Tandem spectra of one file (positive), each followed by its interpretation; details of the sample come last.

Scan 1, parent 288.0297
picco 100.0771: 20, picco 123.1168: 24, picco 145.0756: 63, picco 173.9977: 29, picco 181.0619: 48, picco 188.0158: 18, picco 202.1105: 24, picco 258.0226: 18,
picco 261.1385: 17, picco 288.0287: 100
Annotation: Ranked ion formulas (unconfirmed): C11H12Cl2N3O2+, score 0.46. Retention time: 147 s.

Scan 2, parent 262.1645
picco 81.0704: 47 C6H9+, picco 102.0917: 100, picco 111.0457: 30 C6H7O2+, picco 123.1170: 87 C9H15+, picco 145.0513: 22 C6H9O4+, picco 155.0704: 67, picco 173.0805: 81 C8H13O4+, picco 193.1385: 66,
picco 202.1073: 64 C9H16NO4+, picco 217.1065: 98 C10H17O5+
Annotation: Tentative composition C12H24NO5+. A better scan would help confirm this. Estimated probability 0.85. Retention time: 147 s.

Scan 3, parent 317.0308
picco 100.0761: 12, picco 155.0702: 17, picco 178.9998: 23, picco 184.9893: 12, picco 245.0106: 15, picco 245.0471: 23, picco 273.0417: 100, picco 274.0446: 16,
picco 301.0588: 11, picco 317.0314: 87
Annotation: Mass differences fit CO2 to 273.0417, C5H8O4 to 184.9893. Retention time: 148 s.

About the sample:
Organism: Homo sapiens
Mass spectrometer: Q Exactive
Study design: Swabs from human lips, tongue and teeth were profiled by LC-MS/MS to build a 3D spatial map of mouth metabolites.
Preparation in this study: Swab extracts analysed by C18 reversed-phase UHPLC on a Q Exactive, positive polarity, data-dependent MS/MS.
Method: C18 RP-UHPLC, Q Exactive, positive mode
Material: mouth swab
Title: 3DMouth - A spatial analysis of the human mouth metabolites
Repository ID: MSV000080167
